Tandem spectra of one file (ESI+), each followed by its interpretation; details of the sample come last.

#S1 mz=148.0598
41.0386 3
43.0166 17 C2H3O+
56.0494 100 C3H6N+ (loss of C2H4O4)
56.0768 4
65.9387 10
84.0438 16 C4H6NO+ (loss of CH2O2 + H2O)
84.0595 2
ID: Likely glutamic acid, NC(CCC(=O)O)C(=O)O (C5H9NO4, [M+H]+). Confidence 0.89. Retention time: 42 s.
Ranked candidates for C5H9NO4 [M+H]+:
- glutamic acid, NC(CCC(=O)O)C(=O)O 0.89
- other 0.11

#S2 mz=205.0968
43.0172 38 C2H3O+
64.9692 16
65.0368 35
77.0372 43 C6H5+
89.0363 29
90.0427 9
91.0537 16 C7H7+
95.9983 41
115.0542 100 C9H7+ (loss of C2H6N2O2)
115.1050 6
118.0633 74
118.0957 7
119.0290 5
124.9906 5
127.0532 12 C10H7+ (loss of CH6N2O2)
130.0660 13
146.0590 16 C9H8NO+ (loss of C2H5NO)
168.0936 16
ID: C11H13N2O2+; most likely C11H12N2O2 as [M+H]+. No structure assigned. Confidence 0.86. Retention time: 42 s.
Ranked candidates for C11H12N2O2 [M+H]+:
- Tryptophan, NC(Cc1c[nH]c2ccccc12)C(=O)O 0.20
- other 0.80

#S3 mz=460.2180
73.0290 10 C3H5O2+
101.0226 9 C4H5O3+
105.0682 8
109.0633 26 C7H9O+
121.0656 8 C8H9O+
133.0994 25
143.0846 16 C11H11+
145.1003 23 C11H13+
161.0954 57 C11H13O+
163.1112 14 C11H15O+
165.0552 13 C9H9O3+
171.0794 100 C12H11O+
171.1157 18 C13H15+
173.0955 17 C12H13O+
189.0897 65 C12H13O2+
199.1123 13 C14H15O+
201.1008 10
219.0989 17
ID: C21H34NO10+; most likely C21H30O10 as [M+NH4]+. No structure assigned. Confidence 0.84. Retention time: 44 s.

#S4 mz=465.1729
55.0179 11 C3H3O+
116.0321 3
144.0331 10
155.0810 3
158.1151 9
183.0231 3
191.1065 11 C12H15O2+
203.0532 36
225.1479 5 C13H21O3+
241.1149 9
241.2493 4
278.1157 4
285.1092 45 C15H18NaO4+
286.1169 6 C15H19NaO4+•
379.0842 7
429.1069 9
462.8767 3
465.1718 100 C21H30NaO10+ (precursor)
ID: Ion formula probably C21H30NaO10+. Confidence 0.83. Retention time: 44 s.

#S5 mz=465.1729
75.0423 54
140.0452 14
147.0427 18 C9H7O2+
161.0967 100 C11H13O+
171.0779 74 C10H12NaO+
176.9890 21
183.0915 77
187.0180 81
190.0467 86
196.9129 50
197.0471 83
201.0099 87
219.0973 19 C11H16NaO3+
246.0517 21 C13H10O5+•
267.9296 13
303.0449 35 C13H12NaO7+
313.0829 38
447.1740 18
ID: Ion formula probably C21H30NaO10+. A better scan would help confirm this. Confidence 0.81. Retention time: 44 s.

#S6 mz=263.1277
59.0482 22 C3H7O+
73.0281 47 C3H5O2+
85.0286 23 C4H5O2+
105.0695 31 C8H9+
119.0857 34 C9H11+
120.0329 23
133.1005 39 C10H13+
135.0800 17 C9H11O+
143.0888 24
145.0615 23
161.0949 100 C11H13O+
171.0795 56 C12H11O+ (loss of C3H8O3)
171.1139 39
173.1311 22 C13H17+ (loss of C2H2O4)
181.1007 19 C14H13+ (loss of CH6O4)
199.0799 17
219.0991 23
241.1078 21
ID: C15H19O4+; most likely C15H18O4 as [M+H]+. No structure assigned. Confidence 0.86. Retention time: 47 s.

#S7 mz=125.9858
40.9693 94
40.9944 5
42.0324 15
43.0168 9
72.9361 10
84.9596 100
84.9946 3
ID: Likely inorganic or metal-containing ion. Confidence 0.80. Retention time: 47 s.

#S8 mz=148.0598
40.9857 17
40.9924 8
41.0381 93 C3H5+
41.0627 5
46.0355 18
56.0488 100 C3H6N+ (loss of C2H4O4)
56.0865 4
56.9653 17
84.0447 36 C4H6NO+ (loss of CH2O2 + H2O)
84.0916 2
118.9125 32
118.9347 5
ID: Likely glutamic acid, NC(CCC(=O)O)C(=O)O (C5H9NO4, [M+H]+). A better scan would help confirm this. Confidence 0.86. Retention time: 48 s.
Ranked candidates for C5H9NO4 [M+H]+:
- glutamic acid, NC(CCC(=O)O)C(=O)O 0.86
- other 0.14

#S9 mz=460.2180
79.0554 35
86.0967 37
87.0530 25
93.0703 54 C7H9+
109.0642 38 C7H9O+
145.0997 24 C11H13+
147.0791 28 C10H11O+
159.0826 36
161.0595 29 C10H9O2+
161.0952 88 C11H13O+
163.1104 40 C11H15O+
167.0438 35
171.0790 100 C12H11O+
175.1093 30
178.9988 37
189.0909 57 C12H13O2+
203.1063 34 C13H15O2+
220.1422 35
ID: Ion formula probably C21H34NO10+. Confidence 0.60. Retention time: 48 s.

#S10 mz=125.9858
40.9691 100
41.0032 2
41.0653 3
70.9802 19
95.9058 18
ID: Likely inorganic or metal-containing ion. A better scan would help confirm this. Confidence 0.53. Retention time: 50 s.

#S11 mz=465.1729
67.0536 82 C5H7+
91.0538 40 C7H7+
153.0698 23 C12H9+
158.9840 91
169.9090 41
171.0952 24
185.1269 26
187.8169 21
189.0907 100 C12H13O2+
189.1400 13
203.0509 84 C6H12NaO6+
211.1109 44 C15H15O+
238.9988 15 C4H8NaO10+
241.0597 54
255.0690 91 C8H15O9+
279.9566 64
285.7292 45
291.9420 31
ID: Ion formula probably C21H30NaO10+. A better scan would help confirm this. Confidence 0.75. Retention time: 50 s.

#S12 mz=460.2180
73.0277 12 C3H5O2+
101.0222 17 C4H5O3+
107.0481 12 C7H7O+
109.0650 23 C7H9O+
133.1009 39 C10H13+
143.0849 34 C11H11+
145.1021 29
147.0797 16 C10H11O+
159.0788 14 C11H11O+
161.0961 89 C11H13O+
171.0799 100 C12H11O+
171.1167 23 C13H15+
175.1119 19 C12H15O+
189.0902 48 C12H13O2+
199.1118 27 C14H15O+
201.0911 13 C13H13O2+
217.1210 15 C14H17O2+
219.1000 26 C13H15O3+
ID: C21H34NO10+; most likely C21H30O10 as [M+NH4]+. No structure assigned. Confidence 0.84. Retention time: 52 s.

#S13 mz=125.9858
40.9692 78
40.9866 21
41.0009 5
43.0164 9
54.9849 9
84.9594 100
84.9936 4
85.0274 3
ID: Likely calcium adduct ion: CaC3H4NO2+. Confidence 0.72. Retention time: 53 s.

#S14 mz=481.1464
59.0712 17
81.0330 10 C5H5O+
98.9754 13
123.0789 72 C8H11O+
163.0384 9 C9H7O3+
165.0912 32 C10H13O2+
171.0781 91 C7H16KO2+
195.1852 12
210.9902 15
216.0748 21
216.1308 9
219.0172 38
222.0412 15
305.9214 21
319.1651 18 C17H28KO3+
323.1188 100
323.1719 7
396.0872 3
ID: C21H30KO10+; most likely C21H30O10 as [M+K]+. No structure assigned. This ion alone may not settle the call. Confidence 0.77. Retention time: 54 s.

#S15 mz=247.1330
43.0179 31 C2H3O+
43.0538 48 C3H7+
69.9674 30
77.0383 37 C6H5+
80.0496 32
91.0537 68 C7H7+
103.0547 29 C8H7+
118.0644 32
119.0851 45 C9H11+
127.0525 33
128.0625 57 C10H8+•
129.0704 27 C10H9+
141.0701 100 C11H9+
145.1006 36 C11H13+
153.0689 75 C12H9+ (loss of C3H10O3)
164.1141 31
168.0914 29
172.0852 45
ID: C15H19O3+; most likely C15H18O3 as [M+H]+. No structure assigned. Confidence 0.88. Retention time: 55 s.

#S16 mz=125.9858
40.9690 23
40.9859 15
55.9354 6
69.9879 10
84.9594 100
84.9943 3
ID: Likely inorganic or metal-containing ion. Confidence 0.80. Retention time: 55 s.

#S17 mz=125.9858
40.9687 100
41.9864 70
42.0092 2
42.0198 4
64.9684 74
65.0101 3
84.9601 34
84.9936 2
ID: Likely inorganic or metal-containing ion. A better scan would help confirm this. Confidence 0.76. Retention time: 56 s.

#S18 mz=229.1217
83.0844 11 C6H11+
125.0370 10
141.1027 14
156.0930 34 C12H12+•
156.1422 3
183.1168 100 C14H15+ (loss of CH2O2)
183.1433 9
183.1897 3
192.9625 34
192.9809 7
194.0800 27
194.1060 4
197.0733 12
211.1122 18 C15H15O+ (loss of H2O)
212.1574 12
223.0033 36
223.0848 3
229.1217 100 C15H17O2+ (precursor)
ID: Ion formula probably C15H17O2+. Confidence 0.84. Retention time: 56 s.

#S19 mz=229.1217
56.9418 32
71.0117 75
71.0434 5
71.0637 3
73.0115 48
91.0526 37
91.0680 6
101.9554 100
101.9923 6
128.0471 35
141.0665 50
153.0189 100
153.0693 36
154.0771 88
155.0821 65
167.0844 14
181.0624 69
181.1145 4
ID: Ion formula probably C15H17O2+. Some main peaks are unassigned, so the spectrum may be mixed. Retention time: 56 s.

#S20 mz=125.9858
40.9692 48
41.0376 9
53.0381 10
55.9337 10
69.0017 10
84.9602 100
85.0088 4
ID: Likely inorganic or metal-containing ion. Confidence 0.80. Retention time: 59 s.

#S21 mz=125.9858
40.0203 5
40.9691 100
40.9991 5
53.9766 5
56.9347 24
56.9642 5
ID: Likely inorganic or metal-containing ion. Confidence 0.80. Retention time: 59 s.

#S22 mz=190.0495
89.0389 4 C7H5+
116.0482 3
116.9753 3
144.0443 100 C9H6NO+ (loss of CH2O2)
144.1030 3
172.0386 35 C10H6NO2+ (loss of H2O)
190.0496 69 C10H8NO3+ (precursor)
ID: Likely Kynurenic acid, O=C(O)c1cc(=O)c2ccccc2[nH]1 (C10H7NO3, [M+H]+). Confidence 0.78. Retention time: 60 s.
Ranked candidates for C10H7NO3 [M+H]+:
- Kynurenic acid, O=C(O)c1cc(=O)c2ccccc2[nH]1 0.78
- 8-hydroxy-2-quinolinecarboxylic acid, O=C(O)c1ccc2cccc(O)c2n1 0.04
- other 0.18

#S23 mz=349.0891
81.0332 1 C5H5O+
85.0274 1 C4H5O2+
97.0281 1 C5H5O2+
103.0377 3 C4H7O3+
127.0384 12 C6H7O3+
145.0486 2 C6H9O4+
152.0771 1
155.1030 2
169.0139 1
185.0414 1 C6H10NaO5+
187.0381 7 C11H7O3+
228.9424 1
229.1033 1
272.0644 1
279.0436 3
299.0979 2
303.0464 1 C13H12NaO7+ (loss of C2H6O)
349.0891 100 C15H18NaO8+ (precursor)
ID: C15H18NaO8+; most likely C15H18O8 as [M+Na]+. No structure assigned. A better scan would help confirm this. Confidence 0.78. Retention time: 61 s.
Ranked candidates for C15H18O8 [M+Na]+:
- O=C(O)C=Cc1ccccc1OC1OC(CO)C(O)C(O)C1O 0.13
- O=C(C=C(O)c1ccccc1)OC1OC(CO)C(O)C(O)C1O 0.04
- O=CC=Cc1ccc(O)c(OC2OC(CO)C(O)C(O)C2O)c1 0.03
- other 0.80

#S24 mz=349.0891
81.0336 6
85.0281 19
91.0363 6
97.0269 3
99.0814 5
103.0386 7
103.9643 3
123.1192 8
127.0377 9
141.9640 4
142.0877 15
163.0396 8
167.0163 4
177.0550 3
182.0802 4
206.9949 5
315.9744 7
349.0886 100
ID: [M+Na]+ of C15H18O8; a weak lead is O=C(O)C=Cc1ccc(OC2OC(CO)C(O)C(O)C2O)cc1 or something close to it. Retention time: 61 s.

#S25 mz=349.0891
43.0173 100 C2H3O+
43.0536 34 C3H7+
57.0333 30 C3H5O+
69.0337 53 C4H5O+
81.0329 37 C5H5O+
91.0525 12
97.0284 33 C5H5O2+
99.0435 28 C5H7O2+
109.0289 30 C6H5O2+
110.9743 15
125.0443 12 C3H9O5+
135.0263 25
142.0748 31
175.1204 21
190.0231 17 C8H7NaO4+•
203.0012 21
216.1010 21
329.8667 12
ID: Ion formula probably C15H18NaO8+. A better scan would help confirm this. Confidence 0.83. Retention time: 61 s.
Ranked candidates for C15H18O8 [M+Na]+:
- O=C(O)C=Cc1ccccc1OC1OC(CO)C(O)C(O)C1O 0.15
- O=C(O)C=Cc1ccc(OC2OC(CO)C(O)C(O)C2O)cc1 0.05
- Coumaroyl Hexoside, O=C(C=Cc1ccc(O)cc1)OC1OC(CO)C(O)C(O)C1O 0.03
- other 0.77

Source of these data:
Species: Thapsia garganica
Preparation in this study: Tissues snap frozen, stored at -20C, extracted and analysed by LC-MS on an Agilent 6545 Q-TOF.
Title: Thapsia Chemical Defense
